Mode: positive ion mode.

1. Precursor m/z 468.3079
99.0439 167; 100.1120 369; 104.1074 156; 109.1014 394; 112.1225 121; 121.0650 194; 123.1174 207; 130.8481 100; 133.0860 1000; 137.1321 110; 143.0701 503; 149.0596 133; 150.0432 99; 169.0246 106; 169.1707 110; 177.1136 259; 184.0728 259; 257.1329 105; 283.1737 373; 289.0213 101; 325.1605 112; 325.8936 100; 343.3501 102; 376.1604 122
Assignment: Best ion formula, uncertain: C22H47NO7P+. Eluted at 18.7 min.
Annotated peaks: m/z 99.0439 C5H7O2+; m/z 100.1120 C6H14N+; m/z 104.1074 C5H14NO+; m/z 109.1014 C8H13+; m/z 121.0650 C8H9O+; m/z 123.1174 C9H15+; m/z 133.0860 C6H13O3+; m/z 137.1321 C10H17+; m/z 143.0701 C7H11O3+; m/z 149.0596 C9H9O2+; m/z 184.0728 C5H15NO4P+

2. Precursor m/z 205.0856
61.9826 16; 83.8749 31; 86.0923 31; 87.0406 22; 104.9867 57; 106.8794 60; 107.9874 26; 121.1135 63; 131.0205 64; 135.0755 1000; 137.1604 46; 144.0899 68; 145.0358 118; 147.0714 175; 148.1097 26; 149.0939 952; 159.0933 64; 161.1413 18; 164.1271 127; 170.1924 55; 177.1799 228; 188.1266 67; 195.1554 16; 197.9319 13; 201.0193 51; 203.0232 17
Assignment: The ion is C12H13O3+. A better scan would help confirm this. Some main peaks are unassigned, so the spectrum may be mixed. Eluted at 18.8 min.

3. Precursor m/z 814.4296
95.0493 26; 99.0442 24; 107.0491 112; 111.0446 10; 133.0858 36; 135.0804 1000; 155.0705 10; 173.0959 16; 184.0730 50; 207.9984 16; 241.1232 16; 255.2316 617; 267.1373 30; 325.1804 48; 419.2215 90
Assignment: [M+NH4]+ of C51H56O8; best candidate, uncertain: CC(C)(c1ccc(O)cc1)c1ccc(OCC(O)COc2ccc(C(C)(C)c3ccc(OCC(O)COc4ccc(C(C)(C)c5ccc(O)cc5)cc4)cc3)cc2)cc1. Eluted at 18.9 min.
Annotated peaks: m/z 107.0491 C7H7O+; m/z 135.0804 C9H11O+; m/z 255.2316 C16H31O2+; m/z 325.1804 C21H25O3+; m/z 419.2215 C27H31O4+
Candidates for C51H56O8 [M+NH4]+, with the chance of each: CC(C)(c1ccc(O)cc1)c1ccc(OCC(O)COc2ccc(C(C)(C)c3ccc(OCC(O)COc4ccc(C(C)(C)c5ccc(O)cc5)cc4)cc3)cc2)cc1 59%; none of these 41%

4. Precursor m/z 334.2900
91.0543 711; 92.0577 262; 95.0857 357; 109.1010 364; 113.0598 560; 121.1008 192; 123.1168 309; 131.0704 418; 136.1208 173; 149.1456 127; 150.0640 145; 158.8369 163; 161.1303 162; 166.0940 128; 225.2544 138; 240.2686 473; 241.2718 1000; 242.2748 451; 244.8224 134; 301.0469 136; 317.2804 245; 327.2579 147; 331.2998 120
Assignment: Fragments with one fitting formula: 123.1168 C9H15+, 121.1008 C9H13+, 109.1010 C8H13+, 95.0857 C7H11+, 91.0543 C7H7+. Eluted at 19.0 min.

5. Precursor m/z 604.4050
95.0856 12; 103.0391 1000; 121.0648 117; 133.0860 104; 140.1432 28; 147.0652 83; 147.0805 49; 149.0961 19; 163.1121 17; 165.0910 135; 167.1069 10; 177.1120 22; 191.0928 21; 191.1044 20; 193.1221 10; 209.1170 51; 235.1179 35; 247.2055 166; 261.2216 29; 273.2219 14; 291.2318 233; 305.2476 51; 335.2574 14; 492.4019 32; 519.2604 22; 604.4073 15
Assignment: [M+NH4]+ of C31H54O10; best candidate, uncertain: CCCCCCCCCc1ccc(OCCOCCOCCOCCOCCOCCOCCOCC(=O)O)cc1. Eluted at 19.0 min.
Annotated peaks: m/z 103.0391 C4H7O3+; m/z 121.0648 C8H9O+; m/z 133.0860 C6H13O3+; m/z 147.0652 C6H11O4+; m/z 147.0805 C10H11O+; m/z 165.0910 C10H13O2+; m/z 209.1170 C12H17O3+; m/z 247.2055 C17H27O+; m/z 291.2318 C19H31O2+; m/z 305.2476 C20H33O2+; m/z 604.4073 precursor
Candidates for C31H54O10 [M+NH4]+, with the chance of each: CCCCCCCCCc1ccc(OCCOCCOCCOCCOCCOCCOCCOCC(=O)O)cc1 64%; CCC(C)CCC(CC)c1ccc(OCCOCCOCCOCCOCCOCCOCCOCC(=O)O)cc1 6%; none of these 30%

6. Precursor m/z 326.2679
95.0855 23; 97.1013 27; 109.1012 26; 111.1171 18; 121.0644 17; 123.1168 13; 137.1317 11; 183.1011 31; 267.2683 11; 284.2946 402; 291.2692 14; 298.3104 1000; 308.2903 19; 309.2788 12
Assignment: Best ion formula, uncertain: C19H36NO3+. A better scan would help confirm this. Eluted at 19.1 min.

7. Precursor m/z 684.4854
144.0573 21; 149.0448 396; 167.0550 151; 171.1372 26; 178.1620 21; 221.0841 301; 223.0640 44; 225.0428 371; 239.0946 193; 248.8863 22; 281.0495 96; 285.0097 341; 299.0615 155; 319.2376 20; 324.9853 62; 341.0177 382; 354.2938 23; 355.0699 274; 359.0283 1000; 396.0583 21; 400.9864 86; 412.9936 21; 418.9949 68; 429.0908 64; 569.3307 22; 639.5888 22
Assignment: Reads as siloxane background ion. Eluted at 19.1 min.

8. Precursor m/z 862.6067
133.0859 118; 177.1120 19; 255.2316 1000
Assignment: [M+NH4]+ of C42H84O16; probably CCCCCCCCCCCCCC(=O)OCCOCCOCCOCCOCCOCCOCCOCCOCCOCCOCCOCCOCCOCCO or a near isomer. Eluted at 19.1 min.
Annotated peaks: m/z 133.0859 C6H13O3+; m/z 255.2316 C16H31O2+
Candidates for C42H84O16 [M+NH4]+, with the chance of each: CCCCCCCCCCCCCC(=O)OCCOCCOCCOCCOCCOCCOCCOCCOCCOCCOCCOCCOCCOCCO 76%; none of these 24%

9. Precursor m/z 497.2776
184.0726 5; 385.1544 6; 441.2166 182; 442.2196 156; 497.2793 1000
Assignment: [M+Na]+ of C28H43O4P; best candidate, uncertain: bis(2,4-ditert-butylphenyl) hydrogen phosphate, CC(C)(C)c1ccc(OP(=O)(O)Oc2ccc(C(C)(C)C)cc2C(C)(C)C)c(C(C)(C)C)c1. Another ion of the same compound would help confirm this. Eluted at 19.2 min.
Annotated peaks: m/z 441.2166 C24H35NaO4P+ (loss of C4H8); m/z 497.2793 precursor

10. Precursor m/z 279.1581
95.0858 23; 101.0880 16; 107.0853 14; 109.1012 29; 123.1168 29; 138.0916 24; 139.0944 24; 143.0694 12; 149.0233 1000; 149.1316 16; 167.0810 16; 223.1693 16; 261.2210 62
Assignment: [M+H]+ of C16H22O4; a weak lead is Dibutyl phthalate, CCCCOC(=O)c1ccccc1C(=O)OCCCC or something close to it. Class: Benzene and substituted derivatives. Eluted at 19.2 min.
Annotated peaks: m/z 149.0233 C8H5O3+
Candidates for C16H22O4 [M+H]+, with the chance of each: Dibutyl phthalate, CCCCOC(=O)c1ccccc1C(=O)OCCCC 51%; Diisobutyl phthalate, CC(C)COC(=O)c1ccccc1C(=O)OCC(C)C 7%; MEHP, CCCCC(CC)COC(=O)c1ccccc1C(=O)O 5%; none of these 37%

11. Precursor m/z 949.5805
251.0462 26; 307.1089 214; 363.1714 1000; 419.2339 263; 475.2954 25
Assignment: Best ion formula, uncertain: C56H87O8P2+. Eluted at 19.2 min.
Candidates for C28H43O4P [2M+H]+, with the chance of each: bis(2,4-ditert-butylphenyl) hydrogen phosphate, CC(C)(C)c1ccc(OP(=O)(O)Oc2ccc(C(C)(C)C)cc2C(C)(C)C)c(C(C)(C)C)c1 30%; bis(2,6-ditert-butylphenyl) hydrogen phosphate, CC(C)(C)c1cccc(C(C)(C)C)c1OP(=O)(O)Oc1c(C(C)(C)C)cccc1C(C)(C)C 6%; bis(2,3-ditert-butylphenyl) hydrogen phosphate, CC(C)(C)c1cccc(OP(=O)(O)Oc2cccc(C(C)(C)C)c2C(C)(C)C)c1C(C)(C)C 3%; none of these 61%

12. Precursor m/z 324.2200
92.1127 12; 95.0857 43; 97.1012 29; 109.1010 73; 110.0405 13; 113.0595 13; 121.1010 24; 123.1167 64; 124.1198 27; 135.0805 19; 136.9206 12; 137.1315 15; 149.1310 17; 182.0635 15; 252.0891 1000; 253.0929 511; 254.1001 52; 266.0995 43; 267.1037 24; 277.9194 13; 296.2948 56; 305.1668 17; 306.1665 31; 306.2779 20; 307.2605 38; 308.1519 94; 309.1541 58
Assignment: Fragments with one fitting formula: 123.1167 C9H15+, 109.1010 C8H13+. Eluted at 19.3 min.

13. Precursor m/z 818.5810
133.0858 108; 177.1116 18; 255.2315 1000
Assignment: [M+NH4]+ of C40H80O15; probably CCCCCCCCCCCCCC(=O)OCCOCCOCCOCCOCCOCCOCCOCCOCCOCCOCCOCCOCCO or a near isomer. Class: Fatty Acyls. Eluted at 19.3 min.
Annotated peaks: m/z 133.0858 C6H13O3+; m/z 255.2315 C16H31O2+
Candidates for C40H80O15 [M+NH4]+, with the chance of each: CCCCCCCCCCCCCC(=O)OCCOCCOCCOCCOCCOCCOCCOCCOCCOCCOCCOCCOCCO 77%; none of these 23%

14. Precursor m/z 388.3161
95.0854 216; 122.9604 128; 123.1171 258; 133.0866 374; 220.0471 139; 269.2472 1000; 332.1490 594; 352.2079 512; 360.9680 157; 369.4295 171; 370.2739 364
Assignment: Fragments with one fitting formula: 133.0866 C6H13O3+, 123.1171 C9H15+, 95.0854 C7H11+. Eluted at 19.4 min.

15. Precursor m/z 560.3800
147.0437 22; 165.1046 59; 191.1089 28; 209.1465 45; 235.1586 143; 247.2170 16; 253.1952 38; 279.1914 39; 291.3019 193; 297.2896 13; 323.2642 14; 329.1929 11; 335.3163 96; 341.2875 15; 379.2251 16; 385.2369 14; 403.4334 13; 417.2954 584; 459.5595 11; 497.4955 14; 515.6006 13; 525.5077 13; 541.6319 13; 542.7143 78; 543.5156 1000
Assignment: Best ion formula, uncertain: C29H54NO9+. A better scan would help confirm this. Some main peaks are unassigned, so the spectrum may be mixed. Eluted at 19.5 min.

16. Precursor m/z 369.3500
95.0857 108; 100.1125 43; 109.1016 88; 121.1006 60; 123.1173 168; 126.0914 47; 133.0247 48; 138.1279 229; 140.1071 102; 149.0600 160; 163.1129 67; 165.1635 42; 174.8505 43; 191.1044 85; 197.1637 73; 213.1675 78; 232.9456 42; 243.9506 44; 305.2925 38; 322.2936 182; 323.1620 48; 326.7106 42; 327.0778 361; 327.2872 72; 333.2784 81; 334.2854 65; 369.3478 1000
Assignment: Fragments with one fitting formula: 165.1635 C12H21+, 138.1279 C9H16N+, 123.1173 C9H15+, 121.1006 C9H13+, 109.1016 C8H13+, 100.1125 C6H14N+, 95.0857 C7H11+. Eluted at 19.5 min.

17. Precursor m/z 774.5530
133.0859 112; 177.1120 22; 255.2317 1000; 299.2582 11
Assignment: [M+NH4]+ of C38H76O14; a weak lead is CCCCCCCCCCCCCC(=O)OCCOCCOCCOCCOCCOCCOCCOCCOCCOCCOCCOCCO or something close to it. Eluted at 19.5 min.
Annotated peaks: m/z 133.0859 C6H13O3+; m/z 255.2317 C16H31O2+
Candidates for C38H76O14 [M+NH4]+, with the chance of each: CCCCCCCCCCCCCC(=O)OCCOCCOCCOCCOCCOCCOCCOCCOCCOCCOCCOCCO 51%; none of these 49%

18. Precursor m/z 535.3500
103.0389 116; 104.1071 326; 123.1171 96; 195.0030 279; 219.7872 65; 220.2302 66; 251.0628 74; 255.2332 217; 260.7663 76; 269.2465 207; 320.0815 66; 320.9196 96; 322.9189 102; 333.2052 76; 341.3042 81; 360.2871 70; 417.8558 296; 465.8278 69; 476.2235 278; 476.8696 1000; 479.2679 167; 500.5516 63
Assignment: Fragments with one fitting formula: 123.1171 C9H15+, 104.1071 C5H14NO+, 103.0389 C4H7O3+. Eluted at 19.7 min.

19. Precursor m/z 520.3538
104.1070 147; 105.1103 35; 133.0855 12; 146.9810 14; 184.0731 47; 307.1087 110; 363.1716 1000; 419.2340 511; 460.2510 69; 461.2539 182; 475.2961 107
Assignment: [M+NH4]+ of C30H47O4P; best candidate, uncertain: bis(2,4-ditert-butylphenyl) ethyl phosphate, CCOP(=O)(Oc1ccc(C(C)(C)C)cc1C(C)(C)C)Oc1ccc(C(C)(C)C)cc1C(C)(C)C. A better scan would help confirm this. Eluted at 19.7 min.
Annotated peaks: m/z 184.0731 C5H15NO4P+; m/z 307.1087 C16H20O4P+; m/z 363.1716 C20H28O4P+; m/z 419.2340 C24H36O4P+; m/z 475.2961 C28H44O4P+ (loss of C2H7N)
Candidates for C30H47O4P [M+NH4]+, with the chance of each: bis(2,4-ditert-butylphenyl) ethyl phosphate, CCOP(=O)(Oc1ccc(C(C)(C)C)cc1C(C)(C)C)Oc1ccc(C(C)(C)C)cc1C(C)(C)C 58%; none of these 42%

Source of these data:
Organism: Homo sapiens
MS platform: LTQ Orbitrap Velos
Study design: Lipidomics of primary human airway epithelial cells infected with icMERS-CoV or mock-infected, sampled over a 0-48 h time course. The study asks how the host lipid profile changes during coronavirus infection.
Sample: time: 0 h; material: primary human airway epithelial cells; treatment: mock infection; method: lipidomics LC-MS/MS positive mode, HSS T3 column, LTQ Orbitrap Velos
Dataset: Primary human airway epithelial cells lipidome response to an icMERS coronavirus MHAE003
